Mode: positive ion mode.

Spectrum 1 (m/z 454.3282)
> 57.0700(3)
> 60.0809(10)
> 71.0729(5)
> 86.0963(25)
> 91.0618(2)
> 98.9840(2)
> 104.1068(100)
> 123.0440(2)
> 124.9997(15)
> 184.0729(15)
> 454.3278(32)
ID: Probably LPC O-14:0, C22H48NO6P, as [M+H]+. Eluted at 410 s.
Peak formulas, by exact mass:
  454.3278: C22H49NO6P+ (precursor)
  184.0729: C5H15NO4P+
  124.9997: C2H6O4P+
  104.1068: C5H14NO+
  86.0963: C5H12N+
  60.0809: C3H10N+

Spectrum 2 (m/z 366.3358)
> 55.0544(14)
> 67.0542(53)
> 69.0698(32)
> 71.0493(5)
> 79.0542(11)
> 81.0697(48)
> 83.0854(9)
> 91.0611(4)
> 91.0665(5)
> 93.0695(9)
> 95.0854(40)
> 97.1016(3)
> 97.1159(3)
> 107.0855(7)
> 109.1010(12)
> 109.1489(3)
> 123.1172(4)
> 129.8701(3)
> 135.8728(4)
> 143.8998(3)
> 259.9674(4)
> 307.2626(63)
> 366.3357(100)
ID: A weak lead: FA 18:2 ester of choline, C23H44NO2, [M]+. Eluted at 408 s.
Peak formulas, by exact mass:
  366.3357: C23H44NO2+ (precursor)
  307.2626: C20H35O2+ (loss of C3H9N)
  123.1172: C9H15+
  109.1010: C8H13+
  107.0855: C8H11+
  97.1016: C7H13+
  95.0854: C7H11+
  93.0695: C7H9+
  83.0854: C6H11+
  81.0697: C6H9+
  79.0542: C6H7+
  71.0493: C4H7O+
  69.0698: C5H9+
  67.0542: C5H7+
  55.0544: C4H7+

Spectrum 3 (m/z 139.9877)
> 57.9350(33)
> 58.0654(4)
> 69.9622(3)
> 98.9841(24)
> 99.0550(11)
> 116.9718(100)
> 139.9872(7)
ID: Reads as inorganic or metal-containing ion. This scan alone may not settle the call. Eluted at 411 s.

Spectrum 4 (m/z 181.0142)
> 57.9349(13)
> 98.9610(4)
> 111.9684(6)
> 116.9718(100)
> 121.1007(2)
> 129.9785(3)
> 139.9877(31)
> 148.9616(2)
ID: Reads as inorganic or metal-containing ion. Eluted at 402 s.

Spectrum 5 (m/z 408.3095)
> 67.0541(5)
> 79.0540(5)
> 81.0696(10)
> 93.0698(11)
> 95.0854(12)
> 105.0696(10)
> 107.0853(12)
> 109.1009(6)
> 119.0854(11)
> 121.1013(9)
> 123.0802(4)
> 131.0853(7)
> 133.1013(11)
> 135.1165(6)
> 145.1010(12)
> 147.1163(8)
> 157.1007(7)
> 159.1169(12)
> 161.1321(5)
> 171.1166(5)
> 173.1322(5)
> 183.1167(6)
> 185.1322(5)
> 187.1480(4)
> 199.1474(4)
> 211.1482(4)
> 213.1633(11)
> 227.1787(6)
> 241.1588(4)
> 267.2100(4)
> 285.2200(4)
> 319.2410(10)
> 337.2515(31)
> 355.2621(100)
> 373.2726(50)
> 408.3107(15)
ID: Tentatively 7alpha-hydroxy-3-oxo-5beta-cholan-24-oate, CC(CCC(=O)O)C1CCC2C3C(O)CC4CC(=O)CCC4(C)C3CCC12C or a related isomer (C24H38O4, [M+NH4]+). Eluted at 392 s.
Peak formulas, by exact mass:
  408.3107: C24H42NO4+ (precursor)
  373.2726: C24H37O3+ (loss of H2O + NH3)
  355.2621: C24H35O2+ (loss of 2 H2O + NH3)
  337.2515: C24H33O+ (loss of H9NO3)
  319.2410: C24H31+ (loss of H11NO4)
  213.1633: C16H21+
  199.1474: C15H19+
  187.1480: C14H19+
  185.1322: C14H17+
  183.1167: C14H15+
  173.1322: C13H17+
  171.1166: C13H15+
  161.1321: C12H17+
  159.1169: C12H15+
  157.1007: C12H13+
  147.1163: C11H15+
  145.1010: C11H13+
  135.1165: C10H15+
  133.1013: C10H13+
  131.0853: C10H11+
  123.0802: C8H11O+
  121.1013: C9H13+
  119.0854: C9H11+
  109.1009: C8H13+
  107.0853: C8H11+
  105.0696: C8H9+
  95.0854: C7H11+
  93.0698: C7H9+
  81.0696: C6H9+
  79.0540: C6H7+
  67.0541: C5H7+
Candidates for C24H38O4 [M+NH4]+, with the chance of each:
  0.30 Apocholic acid, CC(CCC(=O)O)C1CCC2=C3CCC4CC(O)CCC4(C)C3CC(O)C21C
  0.12 7alpha-hydroxy-3-oxo-5beta-cholan-24-oate, CC(CCC(=O)O)C1CCC2C3C(O)CC4CC(=O)CCC4(C)C3CCC12C
  0.58 not listed

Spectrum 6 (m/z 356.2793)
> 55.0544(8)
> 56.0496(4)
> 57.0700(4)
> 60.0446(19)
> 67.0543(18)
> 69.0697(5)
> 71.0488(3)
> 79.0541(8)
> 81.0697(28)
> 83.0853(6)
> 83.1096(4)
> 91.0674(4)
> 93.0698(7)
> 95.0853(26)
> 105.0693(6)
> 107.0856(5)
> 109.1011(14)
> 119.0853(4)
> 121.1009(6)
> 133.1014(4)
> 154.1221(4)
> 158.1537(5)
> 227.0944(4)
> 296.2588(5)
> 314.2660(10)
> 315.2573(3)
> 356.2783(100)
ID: Ion C20H38NO4+, likely [M+H]+ of C20H37NO4; structure open. Eluted at 399 s.
Peak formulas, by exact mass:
  356.2783: C20H38NO4+ (precursor)
  296.2588: C18H34NO2+ (loss of C2H4O2)
  158.1537: C9H20NO+
  154.1221: C9H16NO+
  133.1014: C10H13+
  121.1009: C9H13+
  119.0853: C9H11+
  109.1011: C8H13+
  107.0856: C8H11+
  105.0693: C8H9+
  95.0853: C7H11+
  93.0698: C7H9+
  83.0853: C6H11+
  81.0697: C6H9+
  79.0541: C6H7+
  71.0488: C4H7O+
  69.0697: C5H9+
  67.0543: C5H7+
  60.0446: C2H6NO+
  57.0700: C4H9+
  56.0496: C3H6N+
  55.0544: C4H7+

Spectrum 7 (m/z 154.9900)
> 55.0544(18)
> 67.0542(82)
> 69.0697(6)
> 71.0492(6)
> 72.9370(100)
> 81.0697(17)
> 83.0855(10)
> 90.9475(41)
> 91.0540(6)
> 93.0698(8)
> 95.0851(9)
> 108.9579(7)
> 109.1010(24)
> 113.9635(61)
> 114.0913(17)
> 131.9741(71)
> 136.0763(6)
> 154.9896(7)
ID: Probably not a sample metabolite as such: iron adduct ion, FeC4H7N2O+. Eluted at 384 s.

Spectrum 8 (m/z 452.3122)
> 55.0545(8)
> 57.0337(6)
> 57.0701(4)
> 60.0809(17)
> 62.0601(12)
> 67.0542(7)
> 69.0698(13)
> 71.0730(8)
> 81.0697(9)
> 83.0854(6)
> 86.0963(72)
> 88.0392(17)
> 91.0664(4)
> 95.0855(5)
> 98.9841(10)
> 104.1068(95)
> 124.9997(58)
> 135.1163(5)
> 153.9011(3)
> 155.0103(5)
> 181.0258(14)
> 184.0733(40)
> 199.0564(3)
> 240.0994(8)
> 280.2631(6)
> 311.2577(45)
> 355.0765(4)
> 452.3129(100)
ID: Ion C22H47NO6P+, likely [M+H]+ of C22H46NO6P; structure open. Eluted at 409 s.
Peak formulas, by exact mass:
  452.3129: C22H47NO6P+ (precursor)
  311.2577: C19H35O3+
  280.2631: C18H34NO+
  240.0994: C8H19NO5P+
  184.0733: C5H15NO4P+
  181.0258: C5H10O5P+
  155.0103: C3H8O5P+
  135.1163: C10H15+
  124.9997: C2H6O4P+
  104.1068: C5H14NO+
  98.9841: H4O4P+
  95.0855: C7H11+
  88.0392: C3H6NO2+
  86.0963: C5H12N+
  83.0854: C6H11+
  81.0697: C6H9+
  69.0698: C5H9+
  67.0542: C5H7+
  62.0601: C2H8NO+
  60.0809: C3H10N+
  57.0701: C4H9+
  57.0337: C3H5O+
  55.0545: C4H7+

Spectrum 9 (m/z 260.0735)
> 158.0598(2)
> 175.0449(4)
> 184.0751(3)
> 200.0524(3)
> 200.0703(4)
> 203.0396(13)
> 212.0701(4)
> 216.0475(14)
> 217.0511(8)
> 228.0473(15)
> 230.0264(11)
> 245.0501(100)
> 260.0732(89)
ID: Ion C14H14NO2S+, likely [M+H]+ of C14H13NO2S; structure open. Eluted at 384 s.
Peak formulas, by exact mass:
  260.0732: C14H14NO2S+ (precursor)
  245.0501: C13H11NO2S+•
  230.0264: C12H8NO2S+ (loss of C2H6)
  228.0473: C13H10NOS+ (loss of CH4O)
  216.0475: C12H10NOS+ (loss of C2H4O)
  203.0396: C11H9NOS+•

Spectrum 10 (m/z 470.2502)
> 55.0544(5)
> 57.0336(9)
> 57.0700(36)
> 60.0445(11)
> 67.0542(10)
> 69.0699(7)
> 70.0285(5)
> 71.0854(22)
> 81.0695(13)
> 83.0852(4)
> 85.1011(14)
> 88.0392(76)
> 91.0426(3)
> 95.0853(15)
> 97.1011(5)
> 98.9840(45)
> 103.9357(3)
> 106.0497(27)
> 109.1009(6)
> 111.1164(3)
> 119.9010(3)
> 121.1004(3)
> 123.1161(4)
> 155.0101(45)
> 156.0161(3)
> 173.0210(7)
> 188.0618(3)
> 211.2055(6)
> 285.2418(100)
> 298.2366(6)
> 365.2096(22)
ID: A weak lead: LPS 14:0, C20H40NO9P, [M+H]+. Eluted at 409 s.
Peak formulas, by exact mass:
  298.2366: C17H32NO3+
  285.2418: C17H33O3+
  211.2055: C14H27O+
  173.0210: C3H10O6P+
  155.0101: C3H8O5P+
  109.1009: C8H13+
  106.0497: C3H8NO3+
  98.9840: H4O4P+
  97.1011: C7H13+
  95.0853: C7H11+
  88.0392: C3H6NO2+
  85.1011: C6H13+
  81.0695: C6H9+
  71.0854: C5H11+
  70.0285: C3H4NO+
  69.0699: C5H9+
  67.0542: C5H7+
  60.0445: C2H6NO+
  57.0700: C4H9+
  57.0336: C3H5O+
  55.0544: C4H7+

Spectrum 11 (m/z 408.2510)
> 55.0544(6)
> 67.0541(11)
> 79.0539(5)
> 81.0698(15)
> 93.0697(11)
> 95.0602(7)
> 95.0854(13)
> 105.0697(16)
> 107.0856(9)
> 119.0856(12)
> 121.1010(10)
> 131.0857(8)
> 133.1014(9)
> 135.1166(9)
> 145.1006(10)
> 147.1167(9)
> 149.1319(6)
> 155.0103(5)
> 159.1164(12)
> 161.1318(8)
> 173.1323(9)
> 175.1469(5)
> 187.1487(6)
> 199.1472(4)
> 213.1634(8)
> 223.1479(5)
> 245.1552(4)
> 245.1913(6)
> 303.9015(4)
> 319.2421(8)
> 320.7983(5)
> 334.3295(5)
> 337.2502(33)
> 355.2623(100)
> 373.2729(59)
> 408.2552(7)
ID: Low-mass fragments fit 173.1323 C13H17+, 161.1318 C12H17+, 159.1164 C12H15+, 149.1319 C11H17+, 147.1167 C11H15+, 145.1006 C11H13+, 135.1166 C10H15+, 133.1014 C10H13+, 131.0857 C10H11+, 121.1010 C9H13+, 119.0856 C9H11+, 107.0856 C8H11+, 105.0697 C8H9+, 95.0854 C7H11+, 95.0602 C5H7N2+, 93.0697 C7H9+, 81.0698 C6H9+, 67.0541 C5H7+, 55.0544 C4H7+. Formula: undetermined. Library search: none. Eluted at 397 s.

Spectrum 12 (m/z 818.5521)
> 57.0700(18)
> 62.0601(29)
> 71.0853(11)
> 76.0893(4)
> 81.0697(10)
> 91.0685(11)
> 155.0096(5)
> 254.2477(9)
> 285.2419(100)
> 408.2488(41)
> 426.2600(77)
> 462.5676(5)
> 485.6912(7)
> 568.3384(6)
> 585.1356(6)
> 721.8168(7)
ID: Tentative composition C48H77NNaO8+. Another ion of the same compound would help confirm this. Eluted at 397 s.
Peak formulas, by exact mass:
  426.2600: C24H37NNaO4+
  285.2419: C17H33O3+
  254.2477: C16H32NO+
  81.0697: C6H9+
  71.0853: C5H11+
  62.0601: C2H8NO+
  57.0700: C4H9+

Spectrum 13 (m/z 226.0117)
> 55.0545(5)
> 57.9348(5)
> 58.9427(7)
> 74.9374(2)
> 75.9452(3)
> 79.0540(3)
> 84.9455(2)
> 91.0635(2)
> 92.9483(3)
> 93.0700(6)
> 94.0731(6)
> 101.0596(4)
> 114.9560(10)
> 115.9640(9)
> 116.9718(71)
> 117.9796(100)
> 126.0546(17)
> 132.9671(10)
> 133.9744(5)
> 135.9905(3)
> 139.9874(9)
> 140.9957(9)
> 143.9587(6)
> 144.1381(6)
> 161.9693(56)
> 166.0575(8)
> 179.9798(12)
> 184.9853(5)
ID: Reads as inorganic or metal-containing ion. Eluted at 405 s.

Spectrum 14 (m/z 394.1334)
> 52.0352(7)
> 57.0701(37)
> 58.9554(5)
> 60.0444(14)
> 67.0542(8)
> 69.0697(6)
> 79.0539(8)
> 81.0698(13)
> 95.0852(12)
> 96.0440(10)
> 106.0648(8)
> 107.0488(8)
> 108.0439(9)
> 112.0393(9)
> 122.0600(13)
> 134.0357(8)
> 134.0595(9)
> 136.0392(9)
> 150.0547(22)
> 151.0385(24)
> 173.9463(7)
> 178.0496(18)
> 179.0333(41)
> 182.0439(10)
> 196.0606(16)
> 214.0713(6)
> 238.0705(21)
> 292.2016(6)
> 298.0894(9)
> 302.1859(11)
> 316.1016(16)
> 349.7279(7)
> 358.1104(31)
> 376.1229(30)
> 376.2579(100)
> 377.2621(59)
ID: Ion formula C15H24NO11+; adduct and structure open. Eluted at 391 s.
Peak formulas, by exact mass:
  376.1229: C15H22NO10+ (loss of H2O)
  316.1016: C13H18NO8+ (loss of C2H6O3)
  214.0713: C9H12NO5+
  196.0606: C9H10NO4+
  182.0439: C8H8NO4+
  179.0333: C9H7O4+
  178.0496: C9H8NO3+
  151.0385: C8H7O3+
  150.0547: C8H8NO2+
  136.0392: C7H6NO2+
  134.0595: C8H8NO+
  122.0600: C7H8NO+
  112.0393: C5H6NO2+
  108.0439: C6H6NO+
  107.0488: C7H7O+
  106.0648: C7H8N+
  96.0440: C5H6NO+
  95.0852: C7H11+
  81.0698: C6H9+
  79.0539: C6H7+
  69.0697: C5H9+
  67.0542: C5H7+
  60.0444: C2H6NO+
  57.0701: C4H9+

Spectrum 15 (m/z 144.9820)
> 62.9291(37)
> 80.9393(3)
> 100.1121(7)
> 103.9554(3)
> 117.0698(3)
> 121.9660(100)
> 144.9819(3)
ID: Reads as inorganic or metal-containing ion. Eluted at 392 s.

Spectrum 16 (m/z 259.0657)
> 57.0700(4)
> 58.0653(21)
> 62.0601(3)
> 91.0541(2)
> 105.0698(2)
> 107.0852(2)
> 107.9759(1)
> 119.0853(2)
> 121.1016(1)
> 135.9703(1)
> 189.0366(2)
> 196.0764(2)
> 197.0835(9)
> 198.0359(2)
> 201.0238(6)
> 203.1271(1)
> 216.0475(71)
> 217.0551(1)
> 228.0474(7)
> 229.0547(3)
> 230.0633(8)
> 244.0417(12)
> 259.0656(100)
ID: Low-mass fragments fit 58.0653 C3H8N+, 57.0700 C4H9+. Candidate ion formulas, none certain: C11H16ClN2OS+, score 0.11. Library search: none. Eluted at 385 s.

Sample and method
Organism: Mus musculus
Acquired on: Q Exactive
Run details: material: feces; extract: 70% methanol
Dataset: BAAT knockout mouse metabolome
Keywords: Mouse, bile acid, BAAT
